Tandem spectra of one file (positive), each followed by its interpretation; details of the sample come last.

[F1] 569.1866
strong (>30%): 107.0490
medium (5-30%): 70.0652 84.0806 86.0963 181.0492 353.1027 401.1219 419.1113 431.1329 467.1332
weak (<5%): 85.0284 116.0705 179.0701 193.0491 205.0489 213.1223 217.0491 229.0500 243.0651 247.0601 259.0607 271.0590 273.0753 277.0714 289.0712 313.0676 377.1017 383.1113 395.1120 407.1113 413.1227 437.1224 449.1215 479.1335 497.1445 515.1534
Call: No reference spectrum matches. No formula scored well. Low-mass fragments fit 107.0490 C7H7O+, 86.0963 C5H12N+, 84.0806 C5H10N+, 70.0652 C4H8N+. tR 253 s.

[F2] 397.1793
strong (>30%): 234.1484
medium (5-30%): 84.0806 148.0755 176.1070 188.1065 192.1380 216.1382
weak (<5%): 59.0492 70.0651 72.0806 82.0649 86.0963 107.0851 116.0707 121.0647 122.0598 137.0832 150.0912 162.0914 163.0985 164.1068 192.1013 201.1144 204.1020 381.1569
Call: Ion formula probably C19H29N2O5S+. tR 254 s.
Fragment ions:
  234.1484 C14H20NO2+
  216.1382 C14H18NO+
  192.1380 C12H18NO+
  188.1065 C12H14NO+
  176.1070 C11H14NO+
  150.0912 C9H12NO+
  148.0755 C9H10NO+
  84.0806 C5H10N+
  59.0492 C3H7O+

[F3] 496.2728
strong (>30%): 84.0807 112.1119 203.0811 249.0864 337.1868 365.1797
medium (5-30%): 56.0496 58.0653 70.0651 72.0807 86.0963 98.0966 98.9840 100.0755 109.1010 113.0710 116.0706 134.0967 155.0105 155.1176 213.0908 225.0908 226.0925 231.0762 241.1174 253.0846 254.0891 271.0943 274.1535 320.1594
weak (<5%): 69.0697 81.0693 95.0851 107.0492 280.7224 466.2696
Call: Ion formula probably C26H42NO6S+. This spectrum alone may not be enough to confirm it. tR 255 s.
Fragment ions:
  365.1797 C23H27NOS+•
  337.1868 C18H27NO5+•
  253.0846 C16H13O3+
  225.0908 C15H13O2+
  213.0908 C14H13O2+
  134.0967 C9H12N+
  116.0706 C5H10NO2+
  112.1119 C7H14N+
  109.1010 C8H13+
  107.0492 C7H7O+
  100.0755 C5H10NO+
  98.0966 C6H12N+
  95.0851 C7H11+
  86.0963 C5H12N+
  84.0807 C5H10N+
  81.0693 C6H9+
  72.0807 C4H10N+
  70.0651 C4H8N+
  69.0697 C5H9+
  58.0653 C3H8N+
  56.0496 C3H6N+
Candidates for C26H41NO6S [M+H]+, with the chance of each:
  CC(=CCC(=O)NCCS(=O)(=O)O)C1CCC2C3C(=O)CC4CC(O)CCC4(C)C3CCC12C (in silico) (0.06)
  CC(CCC(=O)NCCS(=O)(=O)O)C1CCC2C3CCC4CC(O)CCC4(C)C3=CC(=O)C12C (in silico) (0.04)
  other (0.90)

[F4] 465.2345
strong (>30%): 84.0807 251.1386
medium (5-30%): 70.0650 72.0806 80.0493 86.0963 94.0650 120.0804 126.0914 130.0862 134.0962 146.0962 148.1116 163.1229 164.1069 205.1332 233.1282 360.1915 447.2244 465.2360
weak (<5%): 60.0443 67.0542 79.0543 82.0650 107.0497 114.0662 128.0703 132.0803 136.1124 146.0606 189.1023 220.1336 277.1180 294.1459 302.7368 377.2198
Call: Ion formula probably C22H33N4O7+. This ion alone may not settle the call. tR 257 s.
Fragment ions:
  465.2360 C22H33N4O7+ (precursor)
  447.2244 C22H31N4O6+
  360.1915 C19H26N3O4+
  277.1180 C14H17N2O4+
  251.1386 C13H19N2O3+
  233.1282 C13H17N2O2+
  205.1332 C12H17N2O+
  164.1069 C10H14NO+
  163.1229 C10H15N2+
  148.1116 C10H14N+
  146.0962 C10H12N+
  134.0962 C9H12N+
  130.0862 C6H12NO2+
  126.0914 C7H12NO+
  120.0804 C8H10N+
  94.0650 C6H8N+
  86.0963 C5H12N+
  84.0807 C5H10N+
  82.0650 C5H8N+
  80.0493 C5H6N+
  72.0806 C4H10N+
  70.0650 C4H8N+

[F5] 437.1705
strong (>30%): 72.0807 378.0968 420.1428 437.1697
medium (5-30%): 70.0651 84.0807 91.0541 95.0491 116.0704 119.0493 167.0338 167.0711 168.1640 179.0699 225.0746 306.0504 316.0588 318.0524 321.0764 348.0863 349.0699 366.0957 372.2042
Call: Likely formula C24H24N2O6 ([M+H]+, ion C24H25N2O6+). tR 258 s.
Fragment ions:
  437.1697 C24H25N2O6+ (precursor)
  420.1428 C24H22NO6+
  378.0968 C21H16NO6+
  366.0957 C20H16NO6+
  349.0699 C20H13O6+
  348.0863 C20H14NO5+
  321.0764 C19H13O5+
  306.0504 C18H10O5+•
  225.0746 C11H13O5+
  179.0699 C10H11O3+
  167.0338 C8H7O4+
  119.0493 C8H7O+
  116.0704 C5H10NO2+
  95.0491 C6H7O+
  91.0541 C7H7+
  84.0807 C5H10N+
  72.0807 C4H10N+
  70.0651 C4H8N+

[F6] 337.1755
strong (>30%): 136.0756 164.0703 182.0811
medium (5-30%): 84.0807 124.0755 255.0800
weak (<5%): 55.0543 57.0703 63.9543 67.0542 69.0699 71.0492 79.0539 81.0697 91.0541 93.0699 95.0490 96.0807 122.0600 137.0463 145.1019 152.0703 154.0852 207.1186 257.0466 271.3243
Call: Ion formula probably C17H25N2O5+. This ion alone may not settle the call. tR 262 s.
Fragment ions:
  182.0811 C9H12NO3+
  164.0703 C9H10NO2+
  136.0756 C8H10NO+
  124.0755 C7H10NO+
  96.0807 C6H10N+
  91.0541 C7H7+
  84.0807 C5H10N+
  81.0697 C6H9+

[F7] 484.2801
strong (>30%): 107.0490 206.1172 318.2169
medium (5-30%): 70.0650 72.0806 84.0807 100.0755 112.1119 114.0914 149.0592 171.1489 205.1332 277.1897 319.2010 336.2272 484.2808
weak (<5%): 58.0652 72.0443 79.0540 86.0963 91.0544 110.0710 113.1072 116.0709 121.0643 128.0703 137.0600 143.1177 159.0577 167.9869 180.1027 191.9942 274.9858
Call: [M+H]+ of C27H37N3O5; best candidate, uncertain: CC(=O)NCCCCN(CCCNC(=O)CCc1ccc(O)cc1)C(=O)CCc1ccc(O)cc1. tR 263 s.
Fragment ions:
  484.2808 C27H38N3O5+ (precursor)
  336.2272 C18H30N3O3+
  319.2010 C18H27N2O3+
  318.2169 C18H28N3O2+
  277.1897 C16H25N2O2+
  206.1172 C12H16NO2+
  205.1332 C12H17N2O+
  171.1489 C9H19N2O+
  149.0592 C9H9O2+
  137.0600 C8H9O2+
  116.0709 C5H10NO2+
  114.0914 C6H12NO+
  112.1119 C7H14N+
  107.0490 C7H7O+
  100.0755 C5H10NO+
  86.0963 C5H12N+
  84.0807 C5H10N+
  72.0806 C4H10N+
  72.0443 C3H6NO+
  70.0650 C4H8N+
Candidates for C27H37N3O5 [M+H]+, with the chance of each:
  CC(=O)NCCCCN(CCCNC(=O)CCc1ccc(O)cc1)C(=O)CCc1ccc(O)cc1 (0.64)
  other (0.36)

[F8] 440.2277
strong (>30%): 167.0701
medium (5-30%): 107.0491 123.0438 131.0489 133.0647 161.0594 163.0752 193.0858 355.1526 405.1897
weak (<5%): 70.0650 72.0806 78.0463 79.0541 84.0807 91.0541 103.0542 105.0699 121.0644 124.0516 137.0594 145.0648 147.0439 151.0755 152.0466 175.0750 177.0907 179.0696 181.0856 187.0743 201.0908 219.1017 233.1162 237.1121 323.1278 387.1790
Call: [M+NH4]+ of C22H30O8; best candidate, uncertain: 5,5'-Dimethoxysecoisolariciresinol, COc1cc(CC(CO)C(CO)Cc2cc(OC)c(O)c(OC)c2)cc(OC)c1O. Likely class: Dibenzylbutane lignans. tR 263 s.
Fragment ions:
  405.1897 C22H29O7+
  387.1790 C22H27O6+
  355.1526 C21H23O5+
  193.0858 C11H13O3+
  181.0856 C10H13O3+
  167.0701 C9H11O3+
  163.0752 C10H11O2+
  161.0594 C10H9O2+
  133.0647 C9H9O+
  131.0489 C9H7O+
  123.0438 C7H7O2+
  107.0491 C7H7O+
  105.0699 C8H9+
Candidates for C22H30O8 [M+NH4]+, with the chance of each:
  5,5'-Dimethoxysecoisolariciresinol, COc1cc(CC(CO)C(CO)Cc2cc(OC)c(O)c(OC)c2)cc(OC)c1O (0.53)
  other (0.47)

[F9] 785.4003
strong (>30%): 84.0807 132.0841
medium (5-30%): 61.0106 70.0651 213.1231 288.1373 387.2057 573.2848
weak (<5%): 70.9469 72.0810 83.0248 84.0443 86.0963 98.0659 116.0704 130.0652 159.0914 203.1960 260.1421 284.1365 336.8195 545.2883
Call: Likely formula C38H56N8O8S ([M+H]+, ion C38H57N8O8S+). tR 265 s.
Fragment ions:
  132.0841 C6H14NS+
  84.0807 C5H10N+
  70.0651 C4H8N+
  61.0106 C2H5S+
Candidates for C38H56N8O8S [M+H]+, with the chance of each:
  CSCCC(C(=O)NC(CCC(N)=O)C(=O)NC(C(=O)NC(Cc1c[nH]c2ccccc12)C(=O)N1CCCC1C(=O)N1CCCC1C(=O)O)C(C)C)N(C)C (in silico) (0.10)
  other (0.90)

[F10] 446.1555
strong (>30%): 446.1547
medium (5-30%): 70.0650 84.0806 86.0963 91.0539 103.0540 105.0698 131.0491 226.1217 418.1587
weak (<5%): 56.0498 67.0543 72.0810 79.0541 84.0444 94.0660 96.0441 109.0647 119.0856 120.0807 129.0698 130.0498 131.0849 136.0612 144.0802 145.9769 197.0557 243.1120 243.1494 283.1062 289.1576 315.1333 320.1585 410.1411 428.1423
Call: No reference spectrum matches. Tentative formulas, best first: C21H24N3O8+ 0.87. Top candidate: [M+H]+ of C21H23N3O8. Under C21H24N3O8+: peaks explained: 418.1587 C20H24N3O7+, 315.1333 C17H19N2O4+, 283.1062 C16H15N2O3+, 243.1494 C15H19N2O+, 243.1120 C14H15N2O2+, 226.1217 C15H16NO+, 197.0557 C8H9N2O4+, 144.0802 C10H10N+, 136.0612 C4H10NO4+, 131.0849 C10H11+, 131.0491 C9H7O+, 130.0498 C5H8NO3+, 129.0698 C10H9+, 120.0807 C8H10N+, 119.0856 C9H11+, 109.0647 C7H9O+, 105.0698 C8H9+, 103.0540 C8H7+, 96.0441 C5H6NO+, 94.0660 C6H8N+, 91.0539 C7H7+, 86.0963 C5H12N+, 84.0806 C5H10N+, 84.0444 C4H6NO+, 79.0541 C6H7+, 72.0810 C4H10N+, 70.0650 C4H8N+, 67.0543 C5H7+, 56.0498 C3H6N+. Mass differences fit CO to 418.1587. tR 265 s.

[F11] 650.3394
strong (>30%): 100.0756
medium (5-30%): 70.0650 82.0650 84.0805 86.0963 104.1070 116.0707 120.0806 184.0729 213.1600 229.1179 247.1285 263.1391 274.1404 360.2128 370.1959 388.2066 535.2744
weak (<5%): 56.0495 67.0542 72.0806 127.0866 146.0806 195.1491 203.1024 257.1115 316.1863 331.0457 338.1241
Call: Likely formula C31H47N5O10 ([M+H]+, ion C31H48N5O10+). tR 267 s.
Fragment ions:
  535.2744 C26H39N4O8+
  388.2066 C17H30N3O7+
  370.1959 C17H28N3O6+
  360.2128 C16H30N3O6+
  316.1863 C14H26N3O5+
  274.1404 C11H20N3O5+
  263.1391 C14H19N2O3+
  247.1285 C10H19N2O5+
  229.1179 C10H17N2O4+
  213.1600 C11H21N2O2+
  203.1024 C8H15N2O4+
  195.1491 C11H19N2O+
  127.0866 C6H11N2O+
  120.0806 C8H10N+
  116.0707 C5H10NO2+
  104.1070 C5H14NO+
  100.0756 C5H10NO+
  86.0963 C5H12N+
  84.0805 C5H10N+
  82.0650 C5H8N+
  72.0806 C4H10N+
  70.0650 C4H8N+

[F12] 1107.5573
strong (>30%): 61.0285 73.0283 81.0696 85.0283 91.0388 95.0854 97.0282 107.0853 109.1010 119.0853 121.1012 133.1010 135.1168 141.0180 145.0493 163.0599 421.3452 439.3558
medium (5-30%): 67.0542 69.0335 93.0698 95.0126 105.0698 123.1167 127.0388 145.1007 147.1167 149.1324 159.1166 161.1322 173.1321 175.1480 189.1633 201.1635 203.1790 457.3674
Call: [M+H]+ of C53H86O24; a weak lead is CC1(C)CC2C3=CCC4C5(C)CCC(OC6OC(C(=O)O)C(O)C(O)C6OC6OC(CO)C(O)C(O)C6OC6OC(CO)C(O)C(O)C6O)C(C)(CO)C5CCC4(C)C3(C)CCC2(C)C(OC2OCC(O)C(O)C2O)C1O or something close to it. tR 267 s.
Fragment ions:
  457.3674 C30H49O3+
  439.3558 C30H47O2+
  421.3452 C30H45O+
  203.1790 C15H23+
  201.1635 C15H21+
  189.1633 C14H21+
  175.1480 C13H19+
  173.1321 C13H17+
  163.0599 C6H11O5+
  161.1322 C12H17+
  159.1166 C12H15+
  149.1324 C11H17+
  147.1167 C11H15+
  145.1007 C11H13+
  145.0493 C6H9O4+
  141.0180 C6H5O4+
  135.1168 C10H15+
  133.1010 C10H13+
  127.0388 C6H7O3+
  123.1167 C9H15+
  121.1012 C9H13+
  119.0853 C9H11+
  109.1010 C8H13+
  107.0853 C8H11+
  105.0698 C8H9+
  97.0282 C5H5O2+
  95.0854 C7H11+
  95.0126 C5H3O2+
  93.0698 C7H9+
  91.0388 C3H7O3+
  85.0283 C4H5O2+
  81.0696 C6H9+
  73.0283 C3H5O2+
  69.0335 C4H5O+
  67.0542 C5H7+
  61.0285 C2H5O2+
Candidates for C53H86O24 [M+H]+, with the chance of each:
  Soyasaponin A2, CC1(C)CC2C3=CCC4C5(C)CCC(OC6OC(C(=O)O)C(O)C(O)C6OC6OC(CO)C(O)C(O)C6O)C(C)(CO)C5CCC4(C)C3(C)CCC2(C)C(OC2OCC(O)C(OC3OC(CO)C(O)C(O)C3O)C2O)C1O (0.30)
  CC1(C)CC2C3=CCC4C5(C)CCC(OC6OC(C(=O)O)C(O)C(O)C6OC6OC(CO)C(O)C(O)C6O)C(C)(CO)C5CCC4(C)C3(C)CCC2(C)C(OC2OCC(O)C(O)C2OC2OC(CO)C(O)C(O)C2O)C1O (0.12)
  CC1(C)CC2C3=CCC4C5(C)CCC(OC6OC(C(=O)O)C(O)C(O)C6OC6OC(CO)C(O)C(O)C6OC6OC(CO)C(O)C(O)C6O)C(C)(CO)C5CCC4(C)C3(C)CCC2(C)C(OC2OCC(O)C(O)C2O)C1O (0.06)
  CC1(C)CC(O)C2(CO)C(O)CC3(C)C(=CCC4C5(C)CCC(OC6OC(C(=O)O)C(O)C(OC7OCC(O)C(O)C7OC7OC(CO)C(O)C(O)C7O)C6OC6OC(CO)C(O)C(O)C6O)C(C)(C)C5CCC43C)C2C1 (0.06)
  other (0.46)

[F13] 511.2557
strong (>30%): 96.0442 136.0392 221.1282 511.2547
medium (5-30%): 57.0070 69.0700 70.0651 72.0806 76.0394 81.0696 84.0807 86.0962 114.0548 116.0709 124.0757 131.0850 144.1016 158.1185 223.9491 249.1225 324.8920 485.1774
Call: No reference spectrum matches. Tentative formulas, best first: C27H35N4O6+ 0.11. Low-mass fragments fit 144.1016 C7H14NO2+, 131.0850 C10H11+, 124.0757 C7H10NO+, 116.0709 C5H10NO2+, 114.0548 C5H8NO2+, 96.0442 C5H6NO+, 86.0962 C5H12N+, 84.0807 C5H10N+, 81.0696 C6H9+, 76.0394 C2H6NO2+, 72.0806 C4H10N+, 70.0651 C4H8N+, 69.0700 C5H9+. tR 267 s.

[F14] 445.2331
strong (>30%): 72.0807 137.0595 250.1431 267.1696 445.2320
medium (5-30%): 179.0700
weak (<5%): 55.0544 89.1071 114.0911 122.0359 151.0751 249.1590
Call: [M+H]+ of C24H32N2O6; best candidate, uncertain: JBIR-94, COc1cc(CCC(=O)NCCCCNC(=O)CCc2ccc(O)c(OC)c2)ccc1O. Likely class: Phenols. tR 268 s.
Fragment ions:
  445.2320 C24H33N2O6+ (precursor)
  267.1696 C14H23N2O3+
  250.1431 C14H20NO3+
  179.0700 C10H11O3+
  137.0595 C8H9O2+
  72.0807 C4H10N+
Candidates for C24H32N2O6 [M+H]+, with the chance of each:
  JBIR-94, COc1cc(CCC(=O)NCCCCNC(=O)CCc2ccc(O)c(OC)c2)ccc1O (0.69)
  other (0.31)

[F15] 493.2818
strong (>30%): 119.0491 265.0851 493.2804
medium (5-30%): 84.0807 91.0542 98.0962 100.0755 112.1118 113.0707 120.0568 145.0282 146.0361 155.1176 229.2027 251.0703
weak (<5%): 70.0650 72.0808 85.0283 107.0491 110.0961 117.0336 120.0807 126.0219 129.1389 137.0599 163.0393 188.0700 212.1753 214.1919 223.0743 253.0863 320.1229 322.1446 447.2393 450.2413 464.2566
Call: Likely formula C28H36N4O4 ([M+H]+, ion C28H37N4O4+). tR 268 s.
Fragment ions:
  493.2804 C28H37N4O4+ (precursor)
  447.2393 C26H31N4O3+
  322.1446 C20H20NO3+
  265.0851 C17H13O3+
  253.0863 C16H13O3+
  251.0703 C16H11O3+
  229.2027 C11H25N4O+
  223.0743 C15H11O2+
  214.1919 C11H24N3O+
  212.1753 C11H22N3O+
  188.0700 C11H10NO2+
  163.0393 C9H7O3+
  155.1176 C8H15N2O+
  146.0361 C9H6O2+•
  145.0282 C9H5O2+
  137.0599 C8H9O2+
  129.1389 C7H17N2+
  120.0807 C8H10N+
  120.0568 C8H8O+•
  119.0491 C8H7O+
  117.0336 C8H5O+
  113.0707 C5H9N2O+
  112.1118 C7H14N+
  110.0961 C7H12N+
  107.0491 C7H7O+
  100.0755 C5H10NO+
  98.0962 C6H12N+
  91.0542 C7H7+
  85.0283 C4H5O2+
  84.0807 C5H10N+
  72.0808 C4H10N+
  70.0650 C4H8N+
Candidates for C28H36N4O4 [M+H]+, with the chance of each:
  O=C1C2c3cc(ccc3OC2c2ccc(O)cc2)C2CC(O)=NCCCN1CCCCNCCCN2 (0.24)
  O=C1CC2NCCCNCCCCN(CCCN1)C(=O)C=Cc1ccc(O)c(c1)Oc1ccc2cc1 (0.20)
  O=C1CC2NCCCNCCCCN(CCCN1)C(=O)C1c3c(cccc32)OC1c1ccc(O)cc1 (0.06)
  O=C1CC2NCCCCNCCCN(CCCN1)C(=O)C1c3cc2ccc3OC1c1ccc(O)cc1 (0.03)
  other (0.47)

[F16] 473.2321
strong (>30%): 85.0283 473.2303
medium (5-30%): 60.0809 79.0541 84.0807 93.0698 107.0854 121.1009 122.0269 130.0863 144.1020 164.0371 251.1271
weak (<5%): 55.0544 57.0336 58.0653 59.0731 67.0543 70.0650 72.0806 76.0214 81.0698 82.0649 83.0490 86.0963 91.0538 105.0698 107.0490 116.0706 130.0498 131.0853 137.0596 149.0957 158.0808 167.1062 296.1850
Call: Ion formula probably C22H37N2O7S+. A better scan would help confirm this. tR 268 s.
Fragment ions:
  473.2303 C22H37N2O7S+ (precursor)
  251.1271 C14H19O4+
  164.0371 C5H10NO3S+
  144.1020 C7H14NO2+
  130.0863 C6H12NO2+
  122.0269 C3H8NO2S+
  121.1009 C9H13+
  107.0854 C8H11+
  93.0698 C7H9+
  85.0283 C4H5O2+
  84.0807 C5H10N+
  79.0541 C6H7+
  60.0809 C3H10N+
  58.0653 C3H8N+

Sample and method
Source: Mus musculus
Mass spectrometer: Q Exactive
Material: feces
Method: Q Exactive
Strain: C57BL/6J
Title: Hyperglycemic Gut Antibiotic Resilience
